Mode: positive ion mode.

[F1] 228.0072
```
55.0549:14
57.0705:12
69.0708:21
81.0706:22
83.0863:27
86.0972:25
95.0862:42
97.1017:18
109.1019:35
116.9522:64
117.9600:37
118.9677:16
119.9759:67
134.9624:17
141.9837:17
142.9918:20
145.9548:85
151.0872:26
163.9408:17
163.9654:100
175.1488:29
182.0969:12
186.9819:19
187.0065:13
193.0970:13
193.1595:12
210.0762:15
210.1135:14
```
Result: Not annotated. RT = 13.3 min

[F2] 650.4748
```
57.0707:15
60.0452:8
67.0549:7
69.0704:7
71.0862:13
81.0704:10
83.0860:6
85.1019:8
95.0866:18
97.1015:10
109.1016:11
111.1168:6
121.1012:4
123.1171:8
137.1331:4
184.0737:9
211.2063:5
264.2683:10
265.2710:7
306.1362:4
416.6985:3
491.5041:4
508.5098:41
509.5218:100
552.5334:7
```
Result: Tentative composition C34H69NO8P+. This scan alone may not settle the call. (p = 0.79). RT = 13.3 min

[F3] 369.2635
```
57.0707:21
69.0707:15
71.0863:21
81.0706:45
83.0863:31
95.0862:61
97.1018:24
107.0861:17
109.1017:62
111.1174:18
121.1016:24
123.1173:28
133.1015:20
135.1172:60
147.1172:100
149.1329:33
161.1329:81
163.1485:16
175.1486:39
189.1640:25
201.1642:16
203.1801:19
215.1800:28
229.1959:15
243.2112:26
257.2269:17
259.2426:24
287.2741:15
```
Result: Ranked ion formulas (unconfirmed): C21H37O5+ 0.90. If right, neutral C21H36O5, [M+H]+. If C21H37O5+: assigned ions: 161.1329 C12H17+, 147.1172 C11H15+, 135.1172 C10H15+, 109.1017 C8H13+, 95.0862 C7H11+, 81.0706 C6H9+. RT = 13.3 min

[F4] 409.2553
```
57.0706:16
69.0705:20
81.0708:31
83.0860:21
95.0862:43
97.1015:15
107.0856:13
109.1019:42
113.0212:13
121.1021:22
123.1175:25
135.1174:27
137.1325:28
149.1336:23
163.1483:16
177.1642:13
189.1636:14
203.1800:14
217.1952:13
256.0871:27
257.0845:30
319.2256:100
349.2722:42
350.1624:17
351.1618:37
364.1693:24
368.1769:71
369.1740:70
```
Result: Small ions: 109.1019 C8H13+, 95.0862 C7H11+, 81.0708 C6H9+. RT = 13.3 min

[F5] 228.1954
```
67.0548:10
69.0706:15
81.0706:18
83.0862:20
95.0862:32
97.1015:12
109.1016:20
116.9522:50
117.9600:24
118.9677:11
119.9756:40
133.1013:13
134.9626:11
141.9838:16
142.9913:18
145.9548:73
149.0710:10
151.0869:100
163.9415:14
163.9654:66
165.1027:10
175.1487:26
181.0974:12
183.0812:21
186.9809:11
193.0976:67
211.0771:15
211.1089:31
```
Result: Main product ions: 175.1487 C13H19+, 109.1016 C8H13+, 95.0862 C7H11+, 83.0862 C6H11+, 81.0706 C6H9+, 69.0706 C5H9+. Tentative composition C13H26NO2+. Some main peaks are unassigned, so the spectrum may be mixed. RT = 13.3 min

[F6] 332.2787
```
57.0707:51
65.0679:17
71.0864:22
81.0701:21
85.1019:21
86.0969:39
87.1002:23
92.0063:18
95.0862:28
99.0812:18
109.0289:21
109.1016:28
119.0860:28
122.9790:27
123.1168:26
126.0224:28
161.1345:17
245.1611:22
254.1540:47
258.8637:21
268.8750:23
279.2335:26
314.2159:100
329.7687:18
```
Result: Tentative composition C18H38NO4+. This scan alone may not settle the call. RT = 13.3 min

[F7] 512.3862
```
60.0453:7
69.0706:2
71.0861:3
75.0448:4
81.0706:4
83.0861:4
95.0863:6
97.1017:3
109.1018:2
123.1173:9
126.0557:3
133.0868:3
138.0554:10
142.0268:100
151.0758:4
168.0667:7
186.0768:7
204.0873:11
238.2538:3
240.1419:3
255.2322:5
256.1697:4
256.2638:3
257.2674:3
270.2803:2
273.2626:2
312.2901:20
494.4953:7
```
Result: Fragment formulas: 142.0268 C2H9NO4P+, 123.1173 C9H15+. Tentative composition C29H55NO4P+. (p = 0.67). RT = 13.3 min

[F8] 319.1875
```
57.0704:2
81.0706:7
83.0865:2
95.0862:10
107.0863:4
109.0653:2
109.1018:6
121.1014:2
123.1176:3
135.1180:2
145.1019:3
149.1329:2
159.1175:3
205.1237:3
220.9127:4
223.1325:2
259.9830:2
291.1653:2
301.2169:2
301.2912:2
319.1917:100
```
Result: Small ions: 109.1018 C8H13+, 95.0862 C7H11+, 81.0706 C6H9+. RT = 13.3 min

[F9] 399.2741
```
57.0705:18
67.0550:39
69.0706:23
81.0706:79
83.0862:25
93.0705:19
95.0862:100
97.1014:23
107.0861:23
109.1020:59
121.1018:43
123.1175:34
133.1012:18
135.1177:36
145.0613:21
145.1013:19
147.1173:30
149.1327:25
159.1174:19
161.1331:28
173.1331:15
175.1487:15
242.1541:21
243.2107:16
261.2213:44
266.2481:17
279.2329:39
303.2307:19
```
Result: Main product ions: 95.0862 C7H11+, 81.0706 C6H9+. Likely formula C22H38O6 ([M+H]+, ion C22H39O6+). (p = 0.74). RT = 13.3 min

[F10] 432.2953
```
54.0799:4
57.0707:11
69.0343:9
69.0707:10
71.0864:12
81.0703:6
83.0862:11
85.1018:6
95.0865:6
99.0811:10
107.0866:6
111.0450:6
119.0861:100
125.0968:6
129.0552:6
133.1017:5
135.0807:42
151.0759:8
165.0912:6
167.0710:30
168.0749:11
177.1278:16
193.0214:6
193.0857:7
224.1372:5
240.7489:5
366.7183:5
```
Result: Likely formula C22H38O7 ([M+NH4]+, ion C22H42NO7+). Another ion of the same compound would help confirm this. (p = 0.88). RT = 13.3 min

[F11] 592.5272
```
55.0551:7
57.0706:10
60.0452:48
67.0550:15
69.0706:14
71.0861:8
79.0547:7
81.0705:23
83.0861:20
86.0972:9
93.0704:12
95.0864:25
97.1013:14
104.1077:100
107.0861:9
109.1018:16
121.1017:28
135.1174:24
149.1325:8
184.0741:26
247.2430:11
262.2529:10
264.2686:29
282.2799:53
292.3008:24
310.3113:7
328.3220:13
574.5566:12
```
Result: Small ions: 121.1017 C9H13+, 104.1077 C5H14NO+, 60.0452 C2H6NO+. Ranked ion formulas (unconfirmed): C37H70NO4+ 0.38. RT = 13.3 min

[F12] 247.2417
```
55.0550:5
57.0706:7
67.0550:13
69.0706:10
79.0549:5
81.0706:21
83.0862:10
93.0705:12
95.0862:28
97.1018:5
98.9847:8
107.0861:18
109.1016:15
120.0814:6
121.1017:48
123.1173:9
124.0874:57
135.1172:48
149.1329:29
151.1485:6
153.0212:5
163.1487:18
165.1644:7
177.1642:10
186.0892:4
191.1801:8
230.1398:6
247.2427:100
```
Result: Losses from the precursor: C4H8 to 191.1801. Small ions: 149.1329 C11H17+, 135.1172 C10H15+, 121.1017 C9H13+. RT = 13.3 min

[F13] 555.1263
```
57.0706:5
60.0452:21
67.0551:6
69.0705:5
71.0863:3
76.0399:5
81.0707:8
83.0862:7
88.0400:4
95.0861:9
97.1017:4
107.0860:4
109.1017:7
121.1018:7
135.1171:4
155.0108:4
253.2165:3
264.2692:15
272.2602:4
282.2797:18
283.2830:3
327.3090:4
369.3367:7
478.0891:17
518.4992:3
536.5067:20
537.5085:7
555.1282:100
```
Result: Small ions: 95.0861 C7H11+, 81.0707 C6H9+, 60.0452 C2H6NO+. RT = 13.3 min

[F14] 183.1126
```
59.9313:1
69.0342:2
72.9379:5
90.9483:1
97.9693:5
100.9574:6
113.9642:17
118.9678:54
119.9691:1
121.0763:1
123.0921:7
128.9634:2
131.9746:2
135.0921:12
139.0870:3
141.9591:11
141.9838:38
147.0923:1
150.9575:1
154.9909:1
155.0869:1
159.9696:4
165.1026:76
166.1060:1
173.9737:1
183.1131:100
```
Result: Losses from the precursor: H2O to 165.1026. Assigned ions: 165.1026 C9H13N2O+, 139.0870 C7H11N2O+, 135.0921 C8H11N2+, 123.0921 C7H11N2+. Tentative composition C9H15N2O2+. RT = 13.3 min

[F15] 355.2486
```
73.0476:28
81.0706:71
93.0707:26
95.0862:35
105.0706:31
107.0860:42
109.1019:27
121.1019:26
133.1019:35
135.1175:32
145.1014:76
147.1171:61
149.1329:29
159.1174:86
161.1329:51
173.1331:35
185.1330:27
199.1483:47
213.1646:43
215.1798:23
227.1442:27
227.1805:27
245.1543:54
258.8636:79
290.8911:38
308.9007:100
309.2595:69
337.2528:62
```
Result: Small ions: 147.1171 C11H15+, 145.1014 C11H13+, 81.0706 C6H9+. RT = 13.3 min

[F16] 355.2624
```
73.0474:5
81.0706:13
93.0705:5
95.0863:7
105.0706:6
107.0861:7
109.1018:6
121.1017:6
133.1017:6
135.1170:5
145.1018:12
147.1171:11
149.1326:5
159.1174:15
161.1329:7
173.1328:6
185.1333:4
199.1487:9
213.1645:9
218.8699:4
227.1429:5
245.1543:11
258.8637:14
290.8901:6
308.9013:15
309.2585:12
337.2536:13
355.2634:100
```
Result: Losses from the precursor: H2O to 337.2536, CH2O2 to 309.2585. Peaks explained: 337.2536 C24H33O+, 309.2585 C23H33+, 159.1174 C12H15+, 147.1171 C11H15+, 145.1018 C11H13+, 81.0706 C6H9+. Likely formula C24H38O4 ([M+H-2H2O]+, ion C24H35O2+). (p = 0.78). RT = 13.3 min

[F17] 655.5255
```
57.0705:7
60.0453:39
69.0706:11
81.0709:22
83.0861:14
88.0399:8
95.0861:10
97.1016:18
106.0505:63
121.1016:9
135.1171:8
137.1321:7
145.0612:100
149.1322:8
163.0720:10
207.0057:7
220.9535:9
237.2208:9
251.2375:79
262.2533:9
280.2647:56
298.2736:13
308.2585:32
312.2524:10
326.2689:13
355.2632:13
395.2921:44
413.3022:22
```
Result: Fragments: 251.2375 C17H31O+, 145.0612 C5H9N2O3+. Likely formula C37H70N2O7 ([M+H]+, ion C37H71N2O7+). (p = 0.98). RT = 13.3 min.
Structure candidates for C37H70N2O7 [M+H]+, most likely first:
CC(C)CCCCCCCCCCCC(=O)OC(CCCCCCCCCCCC(C)C)CC(=O)NCC(=O)NC(CO)C(=O)O 0.30
NAGlySer 15:0/17:0, CCCCCCCCCCCCCCC(=O)OC(CCCCCCCC)CCCCCCCC(=O)NCC(=O)NC(CO)C(=O)O 0.03
not listed 0.67

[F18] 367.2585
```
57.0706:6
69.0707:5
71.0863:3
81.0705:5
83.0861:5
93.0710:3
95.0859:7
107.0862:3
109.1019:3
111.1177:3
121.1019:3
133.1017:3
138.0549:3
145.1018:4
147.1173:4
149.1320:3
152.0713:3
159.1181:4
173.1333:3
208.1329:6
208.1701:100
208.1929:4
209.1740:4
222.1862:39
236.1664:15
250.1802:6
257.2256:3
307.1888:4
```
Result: Ranked ion formulas (unconfirmed): C20H35N2O4+ 0.62. If right, neutral C20H34N2O4, [M+H]+. If C20H35N2O4+: peaks explained: 236.1664 C14H22NO2+, 222.1862 C14H24NO+, 208.1701 C13H22NO+, 95.0859 C7H11+, 83.0861 C6H11+, 57.0706 C4H9+. RT = 13.3 min

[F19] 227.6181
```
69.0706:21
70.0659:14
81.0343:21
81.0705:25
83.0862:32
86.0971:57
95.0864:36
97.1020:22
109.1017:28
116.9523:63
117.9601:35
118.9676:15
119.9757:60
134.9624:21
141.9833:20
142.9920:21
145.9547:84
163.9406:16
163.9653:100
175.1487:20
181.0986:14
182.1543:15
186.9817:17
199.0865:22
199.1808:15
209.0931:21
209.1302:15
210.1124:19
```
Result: No confident match or formula. RT = 13.4 min

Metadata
Source given for the study: cereal vinegar sediment (food)
MS platform: Q Exactive HF-X
Preparation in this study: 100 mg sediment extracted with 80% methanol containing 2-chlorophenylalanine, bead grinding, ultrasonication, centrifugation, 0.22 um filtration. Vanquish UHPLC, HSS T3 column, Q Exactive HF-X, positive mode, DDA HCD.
Run details: material: cereal vinegar sediment; method: positive mode, HSS T3, Q Exactive HF-X; extract: 80% methanol
Title: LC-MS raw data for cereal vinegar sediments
